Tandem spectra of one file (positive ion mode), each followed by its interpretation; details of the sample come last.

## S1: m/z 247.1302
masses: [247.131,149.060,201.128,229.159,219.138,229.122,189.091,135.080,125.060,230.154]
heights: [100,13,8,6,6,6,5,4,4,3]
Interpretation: Ion formula probably C15H19O3+. It comes off at 374 s.
Peaks: m/z 247.131 C15H19O3+ (precursor); m/z 229.122 C15H17O2+ (H2O lost); m/z 219.138 C14H19O2+ (CO lost); m/z 201.128 C14H17O+ (CH2O2 lost); m/z 189.091 C12H13O2+ (C3H6O lost); m/z 149.060 C9H9O2+ (C6H10O lost); m/z 135.080 C9H11O+ (C6H8O2 lost); m/z 125.060 C7H9O2+ (C8H10O lost)

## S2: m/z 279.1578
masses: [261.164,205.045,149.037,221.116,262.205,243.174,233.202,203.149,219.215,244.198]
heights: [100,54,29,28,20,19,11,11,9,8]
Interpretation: Ion formula probably C16H23O4+. Much of the strong signal is not assigned to this ion. It comes off at 317 s.

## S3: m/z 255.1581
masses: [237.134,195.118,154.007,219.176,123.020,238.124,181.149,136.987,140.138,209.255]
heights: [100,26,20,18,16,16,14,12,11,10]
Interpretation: Ion formula probably C14H23O4+. A better scan would help confirm this. Much of the strong signal is not assigned to this ion. It comes off at 342 s.

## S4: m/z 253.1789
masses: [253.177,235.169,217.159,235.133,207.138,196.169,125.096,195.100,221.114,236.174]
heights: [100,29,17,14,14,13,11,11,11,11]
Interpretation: Mass differences fit H2O to 235.169, 2 H2O to 217.159, C2H6O to 207.138. Fragments with one fitting formula: 125.096 C8H13O+. No confident formula. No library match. It comes off at 351 s.

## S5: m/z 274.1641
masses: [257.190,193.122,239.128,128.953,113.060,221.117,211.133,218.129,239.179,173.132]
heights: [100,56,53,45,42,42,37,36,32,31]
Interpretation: Composition C13H24NO5+; not identified further. It comes off at 286 s.
Peaks: m/z 239.128 C13H19O4+ (H2O + NH3 lost); m/z 221.117 C13H17O3+ (2 H2O + NH3 lost); m/z 211.133 C12H19O3+ (CH5NO2 lost); m/z 193.122 C12H17O2+ (CH7NO3 lost); m/z 113.060 C6H9O2+ (C7H15NO3 lost)

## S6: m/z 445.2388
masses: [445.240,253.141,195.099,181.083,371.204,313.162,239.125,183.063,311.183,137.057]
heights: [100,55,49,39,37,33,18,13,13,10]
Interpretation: Ion formula probably C20H38NaO9+. It comes off at 251 s.
Peaks: m/z 445.240 C20H38NaO9+ (precursor); m/z 371.204 C17H32NaO7+ (C3H6O2 lost); m/z 313.162 C14H26NaO6+ (C6H12O3 lost); m/z 311.183 C15H28NaO5+ (C5H10O4 lost); m/z 253.141 C12H22NaO4+ (C8H16O5 lost); m/z 239.125 C11H20NaO4+; m/z 195.099 C9H16NaO3+; m/z 183.063 C7H12NaO4+; m/z 181.083 C8H14NaO3+; m/z 137.057 C6H10NaO2+

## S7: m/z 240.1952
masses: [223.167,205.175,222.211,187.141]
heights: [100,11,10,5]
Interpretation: Composition C14H26NO2+; not identified further. A better scan would help confirm this. It comes off at 388 s.

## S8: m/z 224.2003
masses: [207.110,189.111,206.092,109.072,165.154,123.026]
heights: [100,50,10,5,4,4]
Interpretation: Composition C14H26NO+; not identified further. A better scan would help confirm this. Much of the strong signal is not assigned to this ion. It comes off at 366 s.

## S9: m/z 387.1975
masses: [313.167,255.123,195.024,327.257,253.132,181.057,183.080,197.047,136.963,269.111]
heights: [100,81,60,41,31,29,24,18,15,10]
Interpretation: Ion formula probably C17H32NaO8+. A better scan would help confirm this. Much of the strong signal is not assigned to this ion. It comes off at 267 s.

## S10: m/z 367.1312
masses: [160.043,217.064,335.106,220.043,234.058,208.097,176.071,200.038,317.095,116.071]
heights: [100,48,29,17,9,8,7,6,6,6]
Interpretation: Likely COC(=O)C(NC(=O)Cc1ccccc1)C1NC(C(=O)O)C(C)(C)S1 (C17H22N2O5S, [M+H]+). Class: Carboxylic acids and derivatives. It comes off at 231 s.
Chance of each structure for C17H22N2O5S [M+H]+: COC(=O)C(NC(=O)Cc1ccccc1)C1NC(C(=O)O)C(C)(C)S1 (0.72); other (0.28)
Peaks: m/z 335.106 C16H19N2O4S+ (CH4O lost); m/z 317.095 C16H17N2O3S+ (CH6O2 lost); m/z 234.058 C12H12NO2S+ (C5H11NO3 lost); m/z 220.043 C11H10NO2S+ (C6H13NO3 lost); m/z 208.097 C11H14NO3+ (C6H9NO2S lost); m/z 200.038 C8H10NO3S+ (C9H13NO2 lost); m/z 176.071 C10H10NO2+ (C7H13NO3S lost); m/z 160.043 C6H10NO2S+; m/z 116.071 C5H10NO2+

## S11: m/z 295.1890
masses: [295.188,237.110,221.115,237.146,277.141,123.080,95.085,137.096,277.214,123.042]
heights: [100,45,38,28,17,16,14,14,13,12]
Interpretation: Ion formula probably C17H27O4+. A better scan would help confirm this. It comes off at 279 s.

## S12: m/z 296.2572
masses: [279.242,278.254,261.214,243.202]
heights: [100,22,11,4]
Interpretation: Composition C18H34NO2+; not identified further. A better scan would help confirm this. Much of the strong signal is not assigned to this ion. It comes off at 349 s.

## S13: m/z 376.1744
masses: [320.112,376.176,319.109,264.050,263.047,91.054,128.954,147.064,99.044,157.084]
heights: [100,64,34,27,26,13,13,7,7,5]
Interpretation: Ion formula probably C20H26NO6+. A better scan would help confirm this. It comes off at 293 s.
Peaks: m/z 376.176 C20H26NO6+ (precursor); m/z 320.112 C16H18NO6+ (C4H8 lost); m/z 264.050 C12H10NO6+ (C8H16 lost); m/z 147.064 C6H11O4+; m/z 99.044 C5H7O2+; m/z 91.054 C7H7+

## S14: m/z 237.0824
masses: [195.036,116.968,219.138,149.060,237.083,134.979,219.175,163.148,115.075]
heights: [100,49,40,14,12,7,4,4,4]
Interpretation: Likely calcium adduct ion: CaC8H21O3S+. It comes off at 364 s.

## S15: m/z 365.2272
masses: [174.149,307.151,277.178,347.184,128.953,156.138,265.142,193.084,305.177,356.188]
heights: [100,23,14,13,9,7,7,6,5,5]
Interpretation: Fragments with one fitting formula: 174.149 C9H20NO2+, 156.138 C9H18NO+. Tentative formulas, best first: C16H33N2O7+ 0.09. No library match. It comes off at 273 s.

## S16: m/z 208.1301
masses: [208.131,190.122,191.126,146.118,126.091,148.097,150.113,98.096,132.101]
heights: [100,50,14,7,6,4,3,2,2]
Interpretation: Fragments with one fitting formula: 150.113 C6H16NO3+, 148.097 C6H14NO3+, 146.118 C7H16NO2+, 126.091 C7H12NO+. No confident formula. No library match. It comes off at 271 s.

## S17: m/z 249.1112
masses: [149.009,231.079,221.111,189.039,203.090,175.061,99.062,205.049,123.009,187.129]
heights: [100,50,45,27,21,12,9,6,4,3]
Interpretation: Composition C14H17O4+; not identified further. A better scan would help confirm this. Much of the strong signal is not assigned to this ion. It comes off at 340 s.

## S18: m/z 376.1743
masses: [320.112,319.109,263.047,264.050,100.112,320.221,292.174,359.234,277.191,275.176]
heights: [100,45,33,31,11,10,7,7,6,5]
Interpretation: Ion formula probably C20H26NO6+. A better scan would help confirm this. It comes off at 355 s.
Peaks: m/z 320.112 C16H18NO6+ (C4H8 lost); m/z 264.050 C12H10NO6+ (C8H16 lost); m/z 100.112 C6H14N+

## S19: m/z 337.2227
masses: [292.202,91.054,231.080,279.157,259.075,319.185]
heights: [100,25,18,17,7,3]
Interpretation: Mass differences fit CH3NO to 292.202. Fragments with one fitting formula: 91.054 C7H7+. No confident formula. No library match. It comes off at 332 s.

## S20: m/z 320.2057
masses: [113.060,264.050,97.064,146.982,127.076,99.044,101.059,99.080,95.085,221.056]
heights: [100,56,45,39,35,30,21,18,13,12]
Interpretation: Ion C15H30NO6+, likely [M+NH4]+ of C15H26O6; structure open. It comes off at 257 s.
Peaks: m/z 127.076 C7H11O2+ (C8H19NO4 lost); m/z 113.060 C6H9O2+; m/z 101.059 C5H9O2+; m/z 99.080 C6H11O+; m/z 99.044 C5H7O2+; m/z 97.064 C6H9O+; m/z 95.085 C7H11+

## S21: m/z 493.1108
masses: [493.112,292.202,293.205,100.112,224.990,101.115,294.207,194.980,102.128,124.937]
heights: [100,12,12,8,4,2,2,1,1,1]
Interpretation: Fragments with one fitting formula: 102.128 C6H16N+, 100.112 C6H14N+. No confident formula. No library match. It comes off at 393 s.

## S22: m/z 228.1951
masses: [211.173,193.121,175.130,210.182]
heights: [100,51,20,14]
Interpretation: Composition C13H26NO2+; not identified further. A better scan would help confirm this. Much of the strong signal is not assigned to this ion. It comes off at 351 s.

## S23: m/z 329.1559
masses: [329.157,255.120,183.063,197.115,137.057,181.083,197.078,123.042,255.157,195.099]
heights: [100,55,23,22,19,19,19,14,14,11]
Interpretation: Mass differences fit C2H2O3 to 255.157, C5H8O4 to 197.115. Tentative formulas, best first: C14H26NaO7+ 0.19. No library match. It comes off at 265 s.

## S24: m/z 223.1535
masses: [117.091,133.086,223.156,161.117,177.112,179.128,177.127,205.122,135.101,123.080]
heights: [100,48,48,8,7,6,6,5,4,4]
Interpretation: Tentatively 3,6,9,12-Tetraoxatetradecan-1-ol, CCOCCOCCOCCOCCO (C10H22O5, [M+H]+). Class: Organooxygen compounds. It comes off at 236 s.
Chance of each structure for C10H22O5 [M+H]+: 3,6,9,12-Tetraoxatetradecan-1-ol, CCOCCOCCOCCOCCO (0.68); other (0.32)
Peaks: m/z 223.156 C10H23O5+ (precursor); m/z 179.128 C8H19O4+ (C2H4O lost); m/z 177.112 C8H17O4+ (C2H6O lost); m/z 161.117 C8H17O3+ (C2H6O2 lost); m/z 135.101 C6H15O3+ (C4H8O2 lost); m/z 133.086 C6H13O3+ (C4H10O2 lost); m/z 123.080 C8H11O+ (C2H12O4 lost); m/z 117.091 C6H13O2+ (C4H10O3 lost)

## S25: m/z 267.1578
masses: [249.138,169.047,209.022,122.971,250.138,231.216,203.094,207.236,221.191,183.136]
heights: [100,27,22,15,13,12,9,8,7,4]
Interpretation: Composition C15H23O4+; not identified further. A better scan would help confirm this. Much of the strong signal is not assigned to this ion. It comes off at 323 s.

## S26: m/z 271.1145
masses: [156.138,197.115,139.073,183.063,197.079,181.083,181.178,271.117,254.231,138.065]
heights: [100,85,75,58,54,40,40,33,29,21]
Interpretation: Mass differences fit C2H2O3 to 197.115, C5H8O4 to 139.073. No confident formula. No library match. It comes off at 243 s.

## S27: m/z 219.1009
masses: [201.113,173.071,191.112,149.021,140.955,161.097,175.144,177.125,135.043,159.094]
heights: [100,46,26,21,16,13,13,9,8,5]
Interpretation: Composition C13H15O3+; not identified further. A better scan would help confirm this. Much of the strong signal is not assigned to this ion. It comes off at 378 s.

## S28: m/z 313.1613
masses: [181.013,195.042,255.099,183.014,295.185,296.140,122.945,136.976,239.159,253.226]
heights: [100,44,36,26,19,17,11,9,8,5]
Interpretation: Ion formula probably C14H26NaO6+. A better scan would help confirm this. Much of the strong signal is not assigned to this ion. It comes off at 242 s.

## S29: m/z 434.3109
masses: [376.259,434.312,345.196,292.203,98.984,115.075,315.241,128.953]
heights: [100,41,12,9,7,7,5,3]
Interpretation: Ion formula probably C23H40N5O3+. A better scan would help confirm this. It comes off at 410 s.
Peaks: m/z 434.312 C23H40N5O3+ (precursor); m/z 376.259 C21H34N3O3+ (C2H6N2 lost); m/z 292.203 C16H26N3O2+ (C7H14N2O lost); m/z 115.075 C6H11O2+

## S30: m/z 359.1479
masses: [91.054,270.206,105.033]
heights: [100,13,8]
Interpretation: Ion C20H23O6+, likely [M+H]+ of C20H22O6; structure open. It comes off at 294 s.
Peaks: m/z 105.033 C7H5O+; m/z 91.054 C7H7+

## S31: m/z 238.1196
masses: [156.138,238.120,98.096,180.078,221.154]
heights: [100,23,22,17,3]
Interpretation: Fragments with one fitting formula: 156.138 C9H18NO+, 98.096 C6H12N+. Tentative formulas, best first: C9H21NO4P+ 0.21. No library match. It comes off at 288 s.

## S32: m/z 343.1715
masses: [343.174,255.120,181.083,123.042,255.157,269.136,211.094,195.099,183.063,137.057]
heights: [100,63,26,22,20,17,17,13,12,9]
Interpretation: Tentative formulas, best first: C15H28NaO7+ 0.13. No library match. It comes off at 256 s.

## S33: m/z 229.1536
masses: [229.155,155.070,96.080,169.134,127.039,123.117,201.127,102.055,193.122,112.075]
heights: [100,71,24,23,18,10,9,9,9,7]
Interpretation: Composition C11H21N2O3+; not identified further. A better scan would help confirm this. It comes off at 304 s.
Peaks: m/z 229.155 C11H21N2O3+ (precursor); m/z 169.134 C9H17N2O+ (C2H4O2 lost); m/z 155.070 C8H11O3+ (C3H10N2 lost); m/z 127.039 C6H7O3+ (C5H14N2 lost); m/z 123.117 C9H15+ (C2H6N2O3 lost); m/z 112.075 C6H10NO+ (C5H11NO2 lost); m/z 102.055 C4H8NO2+ (C7H13NO lost); m/z 96.080 C6H10N+ (C5H11NO3 lost)

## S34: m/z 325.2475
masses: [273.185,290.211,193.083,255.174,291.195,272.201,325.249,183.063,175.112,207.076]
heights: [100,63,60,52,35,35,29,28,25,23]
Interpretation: Ion formula probably C18H33N2O3+. A better scan would help confirm this. It comes off at 315 s.
Chance of each structure for C18H29NO3 [M+NH4]+: CC1=C2CC3C(CC2(C)CCC1)OC(=O)C3CNCCCO (0.07); C=C1CCCC2(C)CC3OC(=O)C(CNCCCO)C3CC12 (0.06); other (0.87)
Peaks: m/z 325.249 C18H33N2O3+ (precursor); m/z 290.211 C18H28NO2+ (H2O + NH3 lost); m/z 272.201 C18H26NO+ (2 H2O + NH3 lost); m/z 175.112 C12H15O+ (C6H18N2O2 lost)

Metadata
Species: Homo sapiens
MS platform: LTQ Orbitrap Velos
Run details: material: Calu-3 2B4 cells; time: 7 hours; treatment: MERS-CoV delta35 mutant infection; method: lipidomics, positive mode
Project: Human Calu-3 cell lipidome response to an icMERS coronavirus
